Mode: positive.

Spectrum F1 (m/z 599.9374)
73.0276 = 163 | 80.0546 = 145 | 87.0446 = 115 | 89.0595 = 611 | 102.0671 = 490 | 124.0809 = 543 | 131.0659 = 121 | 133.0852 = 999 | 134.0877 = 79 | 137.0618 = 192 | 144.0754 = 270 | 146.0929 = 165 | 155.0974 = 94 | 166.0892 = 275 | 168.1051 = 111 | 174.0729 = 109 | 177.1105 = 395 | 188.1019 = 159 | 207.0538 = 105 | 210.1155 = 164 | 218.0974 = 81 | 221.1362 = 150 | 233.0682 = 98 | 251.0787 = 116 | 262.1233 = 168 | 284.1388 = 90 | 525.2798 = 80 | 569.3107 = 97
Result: Small ions: 133.0852 C6H13O3+, 89.0595 C4H9O2+, 73.0276 C3H5O2+. Often a marker: 133.0852 (polyethylene glycol unit), 89.0595 (polyethylene glycol unit); isomers are possible. Observed at 5.0 min.

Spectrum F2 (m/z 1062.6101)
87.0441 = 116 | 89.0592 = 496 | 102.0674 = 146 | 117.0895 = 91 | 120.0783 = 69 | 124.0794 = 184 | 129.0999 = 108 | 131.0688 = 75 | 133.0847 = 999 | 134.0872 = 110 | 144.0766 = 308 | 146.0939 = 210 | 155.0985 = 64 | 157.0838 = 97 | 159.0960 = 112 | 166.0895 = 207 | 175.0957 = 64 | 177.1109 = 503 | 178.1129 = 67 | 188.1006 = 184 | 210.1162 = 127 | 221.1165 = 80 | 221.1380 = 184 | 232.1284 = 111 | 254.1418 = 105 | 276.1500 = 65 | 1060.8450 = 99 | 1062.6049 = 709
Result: Small ions: 89.0592 C4H9O2+, 87.0441 C4H7O2+. Often a marker: 89.0592 (polyethylene glycol unit); isomers are possible. Observed at 4.9 min.

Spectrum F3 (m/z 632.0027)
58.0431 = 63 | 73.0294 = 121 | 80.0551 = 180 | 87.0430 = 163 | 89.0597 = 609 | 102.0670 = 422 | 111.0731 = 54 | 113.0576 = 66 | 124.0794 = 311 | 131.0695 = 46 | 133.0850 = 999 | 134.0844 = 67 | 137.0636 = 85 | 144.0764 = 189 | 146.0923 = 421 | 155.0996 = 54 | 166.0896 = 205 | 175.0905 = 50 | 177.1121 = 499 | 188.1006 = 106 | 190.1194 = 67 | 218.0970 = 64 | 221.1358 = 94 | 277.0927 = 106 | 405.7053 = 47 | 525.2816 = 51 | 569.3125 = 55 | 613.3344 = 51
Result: Small ions: 133.0850 C6H13O3+, 89.0597 C4H9O2+. Often a marker: 133.0850 (polyethylene glycol unit), 89.0597 (polyethylene glycol unit); isomers are possible. Observed at 5.0 min.

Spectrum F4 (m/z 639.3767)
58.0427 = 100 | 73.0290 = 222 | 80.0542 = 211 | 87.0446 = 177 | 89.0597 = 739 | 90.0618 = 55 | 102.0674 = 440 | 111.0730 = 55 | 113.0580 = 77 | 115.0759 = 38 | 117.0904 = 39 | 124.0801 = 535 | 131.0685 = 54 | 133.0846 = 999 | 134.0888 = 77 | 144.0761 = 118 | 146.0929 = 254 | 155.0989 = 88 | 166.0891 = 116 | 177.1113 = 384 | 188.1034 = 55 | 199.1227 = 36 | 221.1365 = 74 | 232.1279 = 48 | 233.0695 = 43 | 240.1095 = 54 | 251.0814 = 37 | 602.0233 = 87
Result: Small ions: 89.0597 C4H9O2+. Often a marker: 89.0597 (polyethylene glycol unit); isomers are possible. Observed at 5.0 min.

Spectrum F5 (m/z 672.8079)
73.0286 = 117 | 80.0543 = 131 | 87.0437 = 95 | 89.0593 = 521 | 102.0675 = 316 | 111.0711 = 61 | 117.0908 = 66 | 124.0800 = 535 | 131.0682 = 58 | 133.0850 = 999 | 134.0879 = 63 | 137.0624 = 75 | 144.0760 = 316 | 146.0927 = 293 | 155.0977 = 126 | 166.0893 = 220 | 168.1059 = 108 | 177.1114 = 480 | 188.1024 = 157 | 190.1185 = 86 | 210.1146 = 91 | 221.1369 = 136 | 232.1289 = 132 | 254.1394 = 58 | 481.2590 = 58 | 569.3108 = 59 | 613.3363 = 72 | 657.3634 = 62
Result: Small ions: 133.0850 C6H13O3+, 117.0908 C6H13O2+, 89.0593 C4H9O2+, 87.0437 C4H7O2+, 73.0286 C3H5O2+. Often a marker: 133.0850 (polyethylene glycol unit), 89.0593 (polyethylene glycol unit); isomers are possible. Observed at 5.0 min.

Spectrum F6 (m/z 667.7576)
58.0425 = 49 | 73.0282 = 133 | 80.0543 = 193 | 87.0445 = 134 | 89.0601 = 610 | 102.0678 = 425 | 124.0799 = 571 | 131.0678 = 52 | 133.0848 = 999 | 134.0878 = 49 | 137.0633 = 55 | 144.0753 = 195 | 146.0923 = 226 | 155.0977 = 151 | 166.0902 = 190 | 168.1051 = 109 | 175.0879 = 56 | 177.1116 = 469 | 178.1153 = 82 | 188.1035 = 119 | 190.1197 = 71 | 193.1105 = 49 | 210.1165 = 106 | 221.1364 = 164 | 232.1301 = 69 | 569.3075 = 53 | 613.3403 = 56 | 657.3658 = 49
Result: Small ions: 133.0848 C6H13O3+, 73.0282 C3H5O2+. Often a marker: 133.0848 (polyethylene glycol unit); isomers are possible. Observed at 5.0 min.

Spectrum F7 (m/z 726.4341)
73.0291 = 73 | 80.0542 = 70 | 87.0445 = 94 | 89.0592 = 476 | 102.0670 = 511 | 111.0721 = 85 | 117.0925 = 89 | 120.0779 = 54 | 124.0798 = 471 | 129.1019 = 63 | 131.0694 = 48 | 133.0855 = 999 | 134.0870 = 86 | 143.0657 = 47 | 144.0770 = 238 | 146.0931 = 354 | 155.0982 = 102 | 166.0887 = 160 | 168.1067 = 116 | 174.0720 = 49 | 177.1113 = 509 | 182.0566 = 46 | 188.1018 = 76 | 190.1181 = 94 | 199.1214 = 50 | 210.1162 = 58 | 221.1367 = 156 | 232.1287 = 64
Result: Small ions: 133.0855 C6H13O3+, 129.1019 C6H13N2O+, 89.0592 C4H9O2+. Often a marker: 133.0855 (polyethylene glycol unit), 89.0592 (polyethylene glycol unit); isomers are possible. Observed at 5.0 min.

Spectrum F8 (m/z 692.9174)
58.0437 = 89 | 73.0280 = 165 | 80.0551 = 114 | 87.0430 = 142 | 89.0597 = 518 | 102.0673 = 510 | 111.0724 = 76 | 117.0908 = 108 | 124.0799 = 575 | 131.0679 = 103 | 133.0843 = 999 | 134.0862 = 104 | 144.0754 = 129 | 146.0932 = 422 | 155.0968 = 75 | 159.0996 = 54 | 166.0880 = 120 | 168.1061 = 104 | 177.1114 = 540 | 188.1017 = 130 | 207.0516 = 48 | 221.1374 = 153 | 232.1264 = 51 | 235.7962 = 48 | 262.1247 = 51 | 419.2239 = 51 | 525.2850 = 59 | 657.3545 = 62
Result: Small ions: 117.0908 C6H13O2+, 89.0597 C4H9O2+, 73.0280 C3H5O2+. Often a marker: 89.0597 (polyethylene glycol unit); isomers are possible. Observed at 5.1 min.

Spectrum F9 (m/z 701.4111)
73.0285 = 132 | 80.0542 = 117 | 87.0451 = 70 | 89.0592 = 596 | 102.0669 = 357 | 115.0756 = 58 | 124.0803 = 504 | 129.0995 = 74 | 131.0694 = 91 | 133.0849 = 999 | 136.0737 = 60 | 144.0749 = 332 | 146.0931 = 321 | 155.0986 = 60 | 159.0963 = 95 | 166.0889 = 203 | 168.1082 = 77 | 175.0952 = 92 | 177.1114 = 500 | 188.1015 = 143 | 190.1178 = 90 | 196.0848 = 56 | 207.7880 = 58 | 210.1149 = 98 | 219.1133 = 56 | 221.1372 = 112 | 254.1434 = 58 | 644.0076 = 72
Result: Small ions: 133.0849 C6H13O3+, 89.0592 C4H9O2+, 73.0285 C3H5O2+. Often a marker: 133.0849 (polyethylene glycol unit), 89.0592 (polyethylene glycol unit); isomers are possible. Observed at 5.1 min.

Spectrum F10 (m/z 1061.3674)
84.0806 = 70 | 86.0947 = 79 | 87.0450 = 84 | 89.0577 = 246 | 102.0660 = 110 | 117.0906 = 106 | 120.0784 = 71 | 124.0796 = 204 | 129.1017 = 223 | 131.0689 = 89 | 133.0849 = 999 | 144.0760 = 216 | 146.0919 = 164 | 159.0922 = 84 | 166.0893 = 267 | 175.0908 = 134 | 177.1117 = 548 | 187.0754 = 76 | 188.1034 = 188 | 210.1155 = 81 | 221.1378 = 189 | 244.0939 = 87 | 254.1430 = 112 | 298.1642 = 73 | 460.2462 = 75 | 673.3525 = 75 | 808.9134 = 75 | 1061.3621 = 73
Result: Small ions: 133.0849 C6H13O3+, 129.1017 C6H13N2O+, 117.0906 C6H13O2+, 102.0660 C3H8N3O+, 84.0806 C5H10N+. Often a marker: 133.0849 (polyethylene glycol unit); isomers are possible. Observed at 4.9 min.

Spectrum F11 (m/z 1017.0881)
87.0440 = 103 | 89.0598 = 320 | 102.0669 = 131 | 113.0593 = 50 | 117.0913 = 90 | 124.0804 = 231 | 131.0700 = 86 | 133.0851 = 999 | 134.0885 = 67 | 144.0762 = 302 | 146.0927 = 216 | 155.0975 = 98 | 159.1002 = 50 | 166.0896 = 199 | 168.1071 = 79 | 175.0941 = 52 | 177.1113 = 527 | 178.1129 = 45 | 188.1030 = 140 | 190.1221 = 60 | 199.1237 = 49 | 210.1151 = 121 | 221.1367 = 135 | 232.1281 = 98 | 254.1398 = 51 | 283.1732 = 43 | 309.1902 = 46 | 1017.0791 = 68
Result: Small ions: 133.0851 C6H13O3+, 89.0598 C4H9O2+, 87.0440 C4H7O2+. Often a marker: 133.0851 (polyethylene glycol unit), 89.0598 (polyethylene glycol unit); isomers are possible. Observed at 4.9 min.

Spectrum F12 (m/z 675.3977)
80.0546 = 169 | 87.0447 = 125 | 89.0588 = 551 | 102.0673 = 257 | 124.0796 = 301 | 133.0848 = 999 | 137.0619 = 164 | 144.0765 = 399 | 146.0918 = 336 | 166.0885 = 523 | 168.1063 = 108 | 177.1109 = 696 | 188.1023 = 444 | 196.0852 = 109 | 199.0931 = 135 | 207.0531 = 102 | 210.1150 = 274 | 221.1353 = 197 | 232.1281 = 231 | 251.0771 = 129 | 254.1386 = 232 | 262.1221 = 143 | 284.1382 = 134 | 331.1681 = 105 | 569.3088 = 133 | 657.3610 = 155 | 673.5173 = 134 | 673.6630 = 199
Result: Small ions: 133.0848 C6H13O3+, 89.0588 C4H9O2+. Often a marker: 133.0848 (polyethylene glycol unit), 89.0588 (polyethylene glycol unit); isomers are possible. Observed at 5.0 min.

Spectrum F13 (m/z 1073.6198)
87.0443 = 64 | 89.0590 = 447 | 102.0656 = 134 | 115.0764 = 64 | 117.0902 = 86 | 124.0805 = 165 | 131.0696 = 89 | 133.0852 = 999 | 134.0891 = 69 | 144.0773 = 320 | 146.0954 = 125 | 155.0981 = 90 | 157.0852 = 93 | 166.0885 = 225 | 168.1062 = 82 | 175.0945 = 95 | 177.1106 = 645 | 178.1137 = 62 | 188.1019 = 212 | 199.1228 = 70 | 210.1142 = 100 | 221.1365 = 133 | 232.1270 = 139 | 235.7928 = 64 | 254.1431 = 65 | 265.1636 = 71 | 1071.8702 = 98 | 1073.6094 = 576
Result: Small ions: 157.0852 C8H13O3+, 133.0852 C6H13O3+, 117.0902 C6H13O2+, 102.0656 C3H8N3O+, 89.0590 C4H9O2+. Often a marker: 133.0852 (polyethylene glycol unit), 89.0590 (polyethylene glycol unit); isomers are possible. Observed at 4.9 min.

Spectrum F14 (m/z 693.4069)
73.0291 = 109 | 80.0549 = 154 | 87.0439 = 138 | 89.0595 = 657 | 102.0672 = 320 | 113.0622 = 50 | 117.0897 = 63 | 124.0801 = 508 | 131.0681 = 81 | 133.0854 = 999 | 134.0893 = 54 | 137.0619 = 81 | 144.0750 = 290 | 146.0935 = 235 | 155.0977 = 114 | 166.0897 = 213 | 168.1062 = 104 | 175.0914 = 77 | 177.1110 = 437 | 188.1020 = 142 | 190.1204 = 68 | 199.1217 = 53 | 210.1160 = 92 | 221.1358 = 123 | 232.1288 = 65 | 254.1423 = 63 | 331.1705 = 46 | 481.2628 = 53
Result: Small ions: 133.0854 C6H13O3+, 89.0595 C4H9O2+, 87.0439 C4H7O2+. Often a marker: 133.0854 (polyethylene glycol unit), 89.0595 (polyethylene glycol unit); isomers are possible. Observed at 5.0 min.

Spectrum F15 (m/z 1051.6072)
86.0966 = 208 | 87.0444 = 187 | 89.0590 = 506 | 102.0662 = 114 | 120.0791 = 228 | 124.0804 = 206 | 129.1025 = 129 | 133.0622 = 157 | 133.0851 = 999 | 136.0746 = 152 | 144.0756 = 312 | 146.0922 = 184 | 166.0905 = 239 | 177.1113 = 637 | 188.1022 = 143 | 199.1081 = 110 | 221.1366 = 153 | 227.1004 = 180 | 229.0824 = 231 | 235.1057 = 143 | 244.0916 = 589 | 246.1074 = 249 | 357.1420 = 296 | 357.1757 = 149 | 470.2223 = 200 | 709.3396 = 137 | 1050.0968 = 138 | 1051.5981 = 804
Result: Small ions: 136.0746 C8H10NO+, 133.0851 C6H13O3+, 89.0590 C4H9O2+. Often a marker: 136.0746 (tyrosine immonium), 133.0851 (polyethylene glycol unit), 89.0590 (polyethylene glycol unit); isomers are possible. Observed at 4.9 min.

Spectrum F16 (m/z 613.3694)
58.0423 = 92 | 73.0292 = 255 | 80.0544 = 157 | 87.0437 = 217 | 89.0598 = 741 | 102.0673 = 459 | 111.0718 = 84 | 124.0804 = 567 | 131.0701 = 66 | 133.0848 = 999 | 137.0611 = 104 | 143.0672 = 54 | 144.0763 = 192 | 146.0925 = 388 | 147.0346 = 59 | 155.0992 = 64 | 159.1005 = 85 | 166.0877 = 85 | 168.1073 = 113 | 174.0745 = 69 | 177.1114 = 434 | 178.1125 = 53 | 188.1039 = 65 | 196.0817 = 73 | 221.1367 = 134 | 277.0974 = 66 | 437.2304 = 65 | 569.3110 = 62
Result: Small ions: 159.1005 C8H15O3+, 133.0848 C6H13O3+, 87.0437 C4H7O2+. Often a marker: 133.0848 (polyethylene glycol unit); isomers are possible. Observed at 5.1 min.

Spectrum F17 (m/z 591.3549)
73.0283 = 213 [C3H5O2+] | 80.0546 = 84 | 87.0434 = 135 [C4H7O2+] | 89.0596 = 579 [C4H9O2+ from *CCOCCO] | 102.0668 = 353 | 124.0811 = 258 | 133.0849 = 999 [C6H13O3+ from *CCOCCOCCO] | 134.0916 = 112 | 137.0634 = 81 | 144.0766 = 233 | 146.0936 = 227 | 152.0573 = 93 | 166.0891 = 177 | 168.1055 = 116 | 174.0691 = 79 | 177.1108 = 386 | 188.1020 = 151 | 207.0542 = 103 | 210.1165 = 73 | 218.0991 = 69 | 219.1115 = 68 | 233.0674 = 95 | 240.1083 = 79 | 254.1440 = 70 | 262.1198 = 79 | 277.0919 = 156 | 284.1359 = 117 | 481.2637 = 67
Result: Likely HO-PEG13-OH, OCCOCCOCCOCCOCCOCCOCCOCCOCCOCCOCCOCCOCCO (C26H54O14, [M+H]+). Likely class: Organooxygen compounds. Estimated probability 0.81. Observed at 5.0 min.
Ranked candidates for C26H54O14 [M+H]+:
  HO-PEG13-OH, OCCOCCOCCOCCOCCOCCOCCOCCOCCOCCOCCOCCOCCO: 0.81
  something else: 0.19

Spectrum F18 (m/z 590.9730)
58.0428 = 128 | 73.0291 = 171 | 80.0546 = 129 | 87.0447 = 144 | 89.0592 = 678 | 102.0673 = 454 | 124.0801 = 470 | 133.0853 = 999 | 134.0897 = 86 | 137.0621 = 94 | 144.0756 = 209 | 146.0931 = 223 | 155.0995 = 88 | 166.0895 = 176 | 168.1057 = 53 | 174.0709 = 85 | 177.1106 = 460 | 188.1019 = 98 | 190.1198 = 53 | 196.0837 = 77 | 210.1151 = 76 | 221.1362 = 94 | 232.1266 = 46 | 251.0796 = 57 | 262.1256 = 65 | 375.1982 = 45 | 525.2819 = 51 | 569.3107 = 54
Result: Small ions: 133.0853 C6H13O3+, 89.0592 C4H9O2+. Often a marker: 133.0853 (polyethylene glycol unit), 89.0592 (polyethylene glycol unit); isomers are possible. Observed at 5.0 min.

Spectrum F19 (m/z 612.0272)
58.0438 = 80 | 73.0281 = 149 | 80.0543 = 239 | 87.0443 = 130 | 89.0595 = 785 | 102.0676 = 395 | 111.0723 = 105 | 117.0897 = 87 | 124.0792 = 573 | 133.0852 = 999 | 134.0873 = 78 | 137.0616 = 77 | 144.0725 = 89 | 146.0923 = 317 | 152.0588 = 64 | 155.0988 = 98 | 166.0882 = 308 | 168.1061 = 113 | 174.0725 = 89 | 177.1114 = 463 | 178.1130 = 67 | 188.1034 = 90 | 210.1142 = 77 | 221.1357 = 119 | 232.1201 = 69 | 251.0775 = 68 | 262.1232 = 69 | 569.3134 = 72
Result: Small ions: 133.0852 C6H13O3+, 89.0595 C4H9O2+, 73.0281 C3H5O2+. Often a marker: 133.0852 (polyethylene glycol unit), 89.0595 (polyethylene glycol unit); isomers are possible. Observed at 5.1 min.

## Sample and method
Organism: Homo sapiens
Mass spectrometer: impact
This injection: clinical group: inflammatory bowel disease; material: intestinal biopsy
Keywords: IBD, Biopsy, GNPS, metabolomics
